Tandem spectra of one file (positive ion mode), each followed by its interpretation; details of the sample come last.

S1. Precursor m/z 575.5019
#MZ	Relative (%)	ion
575.5015	100	precursor
95.0855	56	C7H11+
81.0693	52	C6H9+
71.0858	33	C5H11+
109.1008	28	C8H13+
57.0696	20	C4H9+
69.0696	17	C5H9+
67.0541	17	C5H7+
137.1306	13
85.1029	12
123.1178	12
93.0711	10
105.0680	9
97.1007	9	C7H13+
ID: C37H67O4+; most likely C37H68O5 as [M+H-H2O]+. No structure assigned. Confidence 0.89. It comes off at 15.7 min.

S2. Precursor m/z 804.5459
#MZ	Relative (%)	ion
146.9816	100	C2H5NaO4P+
621.4849	29
599.5026	25
86.0967	25	C5H12N+
804.5476	24	precursor
622.4877	21
601.5007	8
600.5063	7
466.2442	6
465.2356	6	C23H39NaO6P+
123.1156	6	C9H15+
746.4788	5
623.4913	5
89.0617	5
ID: A weak lead: PC 36:4, C44H80NO8P, [M+Na]+. Confidence 0.56. It comes off at 15.8 min.

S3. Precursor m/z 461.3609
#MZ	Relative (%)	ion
149.0225	100	C8H5O3+
85.1012	90	C6H13+
71.0854	80	C5H11+
57.0708	65
99.1167	38	C7H15+
150.0283	23
141.1643	13	C10H21+
155.1788	12	C11H23+
213.0934	7
59.0614	7
97.1122	6
56.9983	6
167.0368	6
272.1540	6
ID: [M+H]+ of C29H48O4; a weak lead is CC(C)CCCCCCCCOC(=O)c1ccccc1C(=O)OCCCCCCCC(C)C or something close to it. Class: Benzene and substituted derivatives. Confidence 0.51. It comes off at 15.8 min.
Possible structures for C29H48O4 [M+H]+ (probability): CC(C)CCCCCCCCOC(=O)c1ccccc1C(=O)OCCCCCCCC(C)C, p=0.16; 1-O-decyl 2-O-undecyl benzene-1,2-dicarboxylate, CCCCCCCCCCCOC(=O)c1ccccc1C(=O)OCCCCCCCCCC, p=0.08; CC(C)CCCCCCCCCCOC(=O)c1ccccc1C(=O)OCCCCCC(C)C, p=0.05; 1-O-decyl 2-O-(9-methyldecyl) benzene-1,2-dicarboxylate, CCCCCCCCCCOC(=O)c1ccccc1C(=O)OCCCCCCCCC(C)C, p=0.04; 2-O-(8-methylnonyl) 1-O-undecyl benzene-1,2-dicarboxylate, CCCCCCCCCCCOC(=O)c1ccccc1C(=O)OCCCCCCCC(C)C, p=0.03; other, p=0.64

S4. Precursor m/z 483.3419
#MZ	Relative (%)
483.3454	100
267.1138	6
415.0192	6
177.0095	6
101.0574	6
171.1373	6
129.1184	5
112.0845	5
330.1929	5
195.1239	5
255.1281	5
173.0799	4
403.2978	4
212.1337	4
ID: Ion formula C29H48NaO4+; adduct and structure open. This ion alone may not settle the call. It comes off at 15.9 min.

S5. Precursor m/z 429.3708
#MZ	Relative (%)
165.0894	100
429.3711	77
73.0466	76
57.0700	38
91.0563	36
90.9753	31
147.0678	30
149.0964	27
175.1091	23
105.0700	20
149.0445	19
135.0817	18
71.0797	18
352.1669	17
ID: Best ion formula, uncertain: C29H49O2+. This scan alone may not settle the call. Much of the strong signal is not assigned to this ion. It comes off at 15.9 min.

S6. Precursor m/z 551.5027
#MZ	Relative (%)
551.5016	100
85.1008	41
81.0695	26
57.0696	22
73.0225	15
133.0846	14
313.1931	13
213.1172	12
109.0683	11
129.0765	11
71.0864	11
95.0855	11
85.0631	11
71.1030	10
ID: Best ion formula, uncertain: C35H67O4+. It comes off at 16.0 min.

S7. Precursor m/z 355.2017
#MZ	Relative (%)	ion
86.0968	100	C5H12N+
91.0538	51	C7H7+
355.2019	22	precursor
178.0877	10
84.0805	8	C5H10N+
87.0993	8
247.1449	7	C14H19N2O2+
263.1386	7	C14H19N2O3+
123.1165	6	C9H15+
55.0184	5	C3H3O+
59.0611	5	C2H7N2+
127.1144	5
162.1008	4
99.0421	4
ID: Ion formula C21H27N2O3+; adduct and structure open. This scan alone may not settle the call. Confidence 0.95. It comes off at 16.0 min.

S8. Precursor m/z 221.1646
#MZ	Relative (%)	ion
91.0538	100	C7H7+
45.0332	18	C2H5O+
130.0840	15
79.0567	10
92.0565	10
162.0959	8
86.0936	8
65.0378	5	C5H5+
ID: Best ion formula, uncertain: C13H21N2O+. Confidence 0.89. It comes off at 16.1 min.

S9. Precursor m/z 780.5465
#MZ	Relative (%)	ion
146.9814	100	C2H5NaO4P+
780.5530	47	precursor
597.4843	38
86.0960	25	C5H12N+
184.0727	23
598.4896	23	C33H70NNaO4P+
575.5021	22
576.5049	12
721.4830	9
147.9835	7
441.2407	6	C23H38O6P+
95.0845	5	C7H11+
478.3362	5
81.0693	4	C6H9+
ID: Best ion formula, uncertain: C42H80NNaO8P+. Confidence 0.90. It comes off at 16.2 min.

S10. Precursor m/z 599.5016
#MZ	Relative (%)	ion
599.5024	100	precursor
95.0855	58	C7H11+
81.0703	45	C6H9+
67.0535	30	C5H7+
109.1013	30	C8H13+
79.0557	25
93.0704	19	C7H9+
97.0654	18	C6H9O+
91.0546	16	C7H7+
263.2382	15
113.0937	15
123.1158	13	C9H15+
337.2767	11
111.1164	10	C8H15+
ID: Best ion formula, uncertain: C39H67O4+. Confidence 0.68. It comes off at 16.2 min.

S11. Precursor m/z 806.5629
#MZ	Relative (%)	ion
146.9816	100	C2H5NaO4P+
601.5224	28	C42H67NO+•
806.5671	22	precursor
86.0957	22	C5H12N+
623.4957	10
624.4958	9
81.0702	8	C6H9+
79.0532	7	C6H7+
422.0647	7
603.5148	7
229.9607	7
133.1017	7	C10H13+
748.4971	7
138.1379	6
ID: Probably PC O-36:4;O, C44H82NO8P, as [M+Na]+. Confidence 0.74. It comes off at 16.3 min.

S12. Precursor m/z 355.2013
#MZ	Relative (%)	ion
86.0965	100	C5H12N+
91.0540	46	C7H7+
263.1356	13
59.0608	11	C2H7N2+
87.0988	10
355.2007	9	precursor
247.1424	7	C14H19N2O2+
263.1818	6
178.0876	6
160.0351	5
71.0844	5	C5H11+
84.0830	4
165.0881	4
268.9937	4
ID: Ion formula C21H27N2O3+; adduct and structure open. This scan alone may not settle the call. Confidence 0.94. It comes off at 16.4 min.

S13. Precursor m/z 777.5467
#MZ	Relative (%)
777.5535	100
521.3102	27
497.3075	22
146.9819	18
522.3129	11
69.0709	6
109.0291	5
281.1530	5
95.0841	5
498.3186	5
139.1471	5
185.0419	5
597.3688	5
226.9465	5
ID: Small ions: 139.1471 C10H19+, 109.0291 C6H5O2+. No formula scored well. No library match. It comes off at 16.5 min.

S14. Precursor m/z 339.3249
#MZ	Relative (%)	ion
57.0704	100	C4H9+
71.0864	30
55.0543	28	C4H7+
83.0848	27	C6H11+
265.2563	25
135.1171	25	C10H15+
79.0549	24	C6H7+
109.1012	19	C8H13+
127.1462	19
167.1419	18	C11H19O+
69.0695	18	C5H9+
227.2013	15	C14H27O2+
111.0801	14	C7H11O+
167.1768	14
ID: A weak lead: FA 18:1 ester of butanol, C22H42O2, [M+H]+. Confidence 0.56. It comes off at 16.5 min.

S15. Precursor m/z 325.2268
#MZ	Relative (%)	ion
91.0541	100	C7H7+
86.0961	67	C5H12N+
98.9837	43
233.1623	17
84.0818	17
325.2242	16	precursor
234.1697	13
116.9932	12
92.0672	12
87.0985	10
129.0535	9
228.0968	9
121.0646	9	C8H9O+
148.1167	8
ID: Ion formula C21H29N2O+; adduct and structure open. This scan alone may not settle the call. Confidence 0.97. It comes off at 16.5 min.

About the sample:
MS platform: Bruker Daltonics maXis series
Study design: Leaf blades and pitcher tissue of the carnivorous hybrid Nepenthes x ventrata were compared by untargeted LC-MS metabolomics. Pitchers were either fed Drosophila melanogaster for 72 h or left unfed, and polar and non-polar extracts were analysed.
Sample metadata: method: diluted 1:10 injection, positive mode; run type: pooled QC
Title: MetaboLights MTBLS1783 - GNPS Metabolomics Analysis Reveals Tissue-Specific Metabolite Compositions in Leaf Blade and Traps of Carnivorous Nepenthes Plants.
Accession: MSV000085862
